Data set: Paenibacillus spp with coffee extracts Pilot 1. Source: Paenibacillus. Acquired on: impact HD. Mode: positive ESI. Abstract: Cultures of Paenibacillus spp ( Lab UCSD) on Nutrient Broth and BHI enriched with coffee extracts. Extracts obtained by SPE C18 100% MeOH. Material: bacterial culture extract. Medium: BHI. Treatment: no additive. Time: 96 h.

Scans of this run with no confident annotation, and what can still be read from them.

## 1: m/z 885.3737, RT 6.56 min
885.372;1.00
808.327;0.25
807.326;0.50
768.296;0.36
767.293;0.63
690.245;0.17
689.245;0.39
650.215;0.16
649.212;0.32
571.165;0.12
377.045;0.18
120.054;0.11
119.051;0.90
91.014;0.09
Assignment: Precursor loses C6H6 to 807.326. Best ion formula, uncertain: C42H61O20+. Another ion of the same compound would help confirm this. (p = 0.69)

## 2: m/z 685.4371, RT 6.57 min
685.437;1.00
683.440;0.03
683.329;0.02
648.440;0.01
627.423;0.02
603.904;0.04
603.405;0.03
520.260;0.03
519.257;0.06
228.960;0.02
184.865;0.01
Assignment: Best ion formula, uncertain: C42H63NaO4P+. Another ion of the same compound would help confirm this.

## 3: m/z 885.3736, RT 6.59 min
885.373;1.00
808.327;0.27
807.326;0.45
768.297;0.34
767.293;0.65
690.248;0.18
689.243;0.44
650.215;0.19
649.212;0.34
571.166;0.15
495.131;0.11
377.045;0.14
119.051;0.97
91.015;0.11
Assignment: Precursor loses C6H6 to 807.326. Best ion formula, uncertain: C42H61O20+. Another ion of the same compound would help confirm this.

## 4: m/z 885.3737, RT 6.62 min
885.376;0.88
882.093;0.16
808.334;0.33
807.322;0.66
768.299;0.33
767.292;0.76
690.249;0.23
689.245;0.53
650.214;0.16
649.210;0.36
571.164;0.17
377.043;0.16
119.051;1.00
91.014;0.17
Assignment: Precursor loses C6H6 to 807.322. Best ion formula, uncertain: C42H61O20+. Another ion of the same compound would help confirm this.

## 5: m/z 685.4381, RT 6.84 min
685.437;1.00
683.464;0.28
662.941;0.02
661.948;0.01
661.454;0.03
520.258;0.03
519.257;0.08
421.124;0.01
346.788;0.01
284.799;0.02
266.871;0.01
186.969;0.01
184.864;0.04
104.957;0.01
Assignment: Best ion formula, uncertain: C42H63NaO4P+. Another ion of the same compound would help confirm this.

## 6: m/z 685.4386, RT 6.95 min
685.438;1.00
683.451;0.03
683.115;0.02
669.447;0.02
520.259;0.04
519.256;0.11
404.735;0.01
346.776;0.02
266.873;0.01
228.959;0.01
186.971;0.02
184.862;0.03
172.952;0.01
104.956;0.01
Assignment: Best ion formula, uncertain: C42H63NaO4P+. Another ion of the same compound would help confirm this.

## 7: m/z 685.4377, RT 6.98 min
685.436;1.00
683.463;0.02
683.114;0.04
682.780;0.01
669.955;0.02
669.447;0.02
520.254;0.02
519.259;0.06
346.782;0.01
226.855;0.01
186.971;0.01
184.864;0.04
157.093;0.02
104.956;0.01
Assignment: Best ion formula, uncertain: C42H63NaO4P+. Another ion of the same compound would help confirm this.

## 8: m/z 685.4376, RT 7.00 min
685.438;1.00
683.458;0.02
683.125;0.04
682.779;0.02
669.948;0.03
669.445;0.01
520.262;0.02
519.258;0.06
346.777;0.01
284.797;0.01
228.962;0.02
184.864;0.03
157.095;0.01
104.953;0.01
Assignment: Composition C42H63NaO4P+; not identified further. Another ion of the same compound would help confirm this.

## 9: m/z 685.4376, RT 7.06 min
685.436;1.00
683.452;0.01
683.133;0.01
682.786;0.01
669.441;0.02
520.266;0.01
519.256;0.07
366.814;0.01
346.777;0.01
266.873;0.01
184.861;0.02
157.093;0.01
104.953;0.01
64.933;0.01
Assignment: Best ion formula, uncertain: C42H63NaO4P+. Another ion of the same compound would help confirm this.

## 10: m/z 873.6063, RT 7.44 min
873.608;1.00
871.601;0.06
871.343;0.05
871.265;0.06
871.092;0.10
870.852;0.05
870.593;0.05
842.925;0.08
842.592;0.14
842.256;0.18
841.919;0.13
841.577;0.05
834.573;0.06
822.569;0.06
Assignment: Precursor loses CH4O to 841.577. No formula scored well. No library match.

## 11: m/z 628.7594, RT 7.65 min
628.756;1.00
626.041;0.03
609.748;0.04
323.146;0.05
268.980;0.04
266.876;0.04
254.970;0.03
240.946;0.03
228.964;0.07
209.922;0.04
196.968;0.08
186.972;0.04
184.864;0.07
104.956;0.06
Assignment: Reads as inorganic or metal-containing ion. (p = 0.65)

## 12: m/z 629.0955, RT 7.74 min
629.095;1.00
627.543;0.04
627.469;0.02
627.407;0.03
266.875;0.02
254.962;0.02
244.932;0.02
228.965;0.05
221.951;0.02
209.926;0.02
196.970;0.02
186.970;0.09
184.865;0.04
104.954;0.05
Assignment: Reads as inorganic or metal-containing ion. (p = 0.65)

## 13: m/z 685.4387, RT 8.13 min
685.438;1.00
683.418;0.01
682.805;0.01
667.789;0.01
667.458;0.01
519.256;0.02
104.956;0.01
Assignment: Best ion formula, uncertain: C42H63NaO4P+. Another ion of the same compound would help confirm this.

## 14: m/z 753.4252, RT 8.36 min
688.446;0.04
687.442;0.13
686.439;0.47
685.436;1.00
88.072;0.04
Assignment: Ranked ion formulas (unconfirmed): C33H70O14PS+ (88% of fragment height). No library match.

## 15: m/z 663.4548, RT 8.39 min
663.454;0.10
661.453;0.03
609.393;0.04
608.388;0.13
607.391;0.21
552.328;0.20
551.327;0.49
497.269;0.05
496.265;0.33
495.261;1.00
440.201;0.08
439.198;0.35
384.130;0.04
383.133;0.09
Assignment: Precursor loses C4H8 to 607.391. Best ion formula, uncertain: C42H64O4P+. The call may need more than this one scan.

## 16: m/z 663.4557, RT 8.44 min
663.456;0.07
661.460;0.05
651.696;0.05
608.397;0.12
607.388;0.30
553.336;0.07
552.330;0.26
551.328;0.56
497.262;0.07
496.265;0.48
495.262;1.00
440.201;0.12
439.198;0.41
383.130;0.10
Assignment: Best ion formula, uncertain: C42H64O4P+. The call may need more than this one scan.

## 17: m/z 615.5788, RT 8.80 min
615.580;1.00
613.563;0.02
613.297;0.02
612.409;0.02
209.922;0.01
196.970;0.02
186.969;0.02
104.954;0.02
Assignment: Reads as inorganic or metal-containing ion. (p = 0.80)

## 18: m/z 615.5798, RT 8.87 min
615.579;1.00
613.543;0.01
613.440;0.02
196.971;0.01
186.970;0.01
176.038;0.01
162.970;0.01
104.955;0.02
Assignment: Reads as inorganic or metal-containing ion. (p = 0.65)

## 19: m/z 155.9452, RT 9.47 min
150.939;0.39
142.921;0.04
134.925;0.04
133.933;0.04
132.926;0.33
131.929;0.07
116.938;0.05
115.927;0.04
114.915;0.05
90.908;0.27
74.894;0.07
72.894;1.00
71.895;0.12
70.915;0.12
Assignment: Reads as inorganic or metal-containing ion. (p = 0.80)

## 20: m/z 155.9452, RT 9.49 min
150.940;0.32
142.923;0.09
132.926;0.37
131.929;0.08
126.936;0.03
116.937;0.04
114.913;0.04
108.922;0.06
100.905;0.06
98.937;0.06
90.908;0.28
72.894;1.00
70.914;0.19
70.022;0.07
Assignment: Reads as inorganic or metal-containing ion. (p = 0.80)

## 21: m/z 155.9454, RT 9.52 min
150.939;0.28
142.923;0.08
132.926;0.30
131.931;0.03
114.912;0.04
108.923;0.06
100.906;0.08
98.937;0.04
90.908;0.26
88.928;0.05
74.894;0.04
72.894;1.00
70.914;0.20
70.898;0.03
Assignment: Reads as inorganic or metal-containing ion. (p = 0.80)

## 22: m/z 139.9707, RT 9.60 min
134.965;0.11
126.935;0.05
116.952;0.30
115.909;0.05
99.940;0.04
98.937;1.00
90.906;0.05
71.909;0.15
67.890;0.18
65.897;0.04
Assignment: Reads as inorganic or metal-containing ion. (p = 0.80)

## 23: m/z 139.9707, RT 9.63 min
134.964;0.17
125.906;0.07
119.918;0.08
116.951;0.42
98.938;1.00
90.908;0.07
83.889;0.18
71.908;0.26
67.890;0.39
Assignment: Reads as inorganic or metal-containing ion. (p = 0.80)

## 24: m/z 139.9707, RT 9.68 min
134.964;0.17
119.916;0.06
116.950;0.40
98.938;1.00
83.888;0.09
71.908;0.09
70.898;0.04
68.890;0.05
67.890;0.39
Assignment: Reads as inorganic or metal-containing ion. (p = 0.80)

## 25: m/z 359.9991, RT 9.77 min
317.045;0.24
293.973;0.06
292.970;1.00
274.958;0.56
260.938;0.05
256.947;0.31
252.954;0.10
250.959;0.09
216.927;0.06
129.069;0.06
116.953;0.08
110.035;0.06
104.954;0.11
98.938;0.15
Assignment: Reads as inorganic or metal-containing ion. (p = 0.80)

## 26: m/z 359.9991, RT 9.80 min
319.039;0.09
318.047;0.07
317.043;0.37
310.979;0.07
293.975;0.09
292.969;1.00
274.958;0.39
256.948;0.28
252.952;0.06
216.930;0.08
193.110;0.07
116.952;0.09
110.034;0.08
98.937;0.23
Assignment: Reads as inorganic or metal-containing ion. (p = 0.80)

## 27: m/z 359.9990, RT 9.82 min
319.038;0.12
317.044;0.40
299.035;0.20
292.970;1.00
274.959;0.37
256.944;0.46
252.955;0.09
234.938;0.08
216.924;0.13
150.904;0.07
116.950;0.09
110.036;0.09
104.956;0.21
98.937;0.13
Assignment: Reads as inorganic or metal-containing ion. (p = 0.80)

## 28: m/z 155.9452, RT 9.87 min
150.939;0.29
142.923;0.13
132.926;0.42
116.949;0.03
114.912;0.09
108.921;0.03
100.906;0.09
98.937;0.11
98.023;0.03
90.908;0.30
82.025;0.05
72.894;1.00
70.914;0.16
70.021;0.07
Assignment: Reads as inorganic or metal-containing ion. (p = 0.80)

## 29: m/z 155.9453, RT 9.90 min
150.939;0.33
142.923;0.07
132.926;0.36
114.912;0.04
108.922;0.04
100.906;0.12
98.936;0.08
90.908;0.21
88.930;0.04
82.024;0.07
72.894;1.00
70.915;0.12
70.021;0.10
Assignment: Reads as inorganic or metal-containing ion. (p = 0.80)
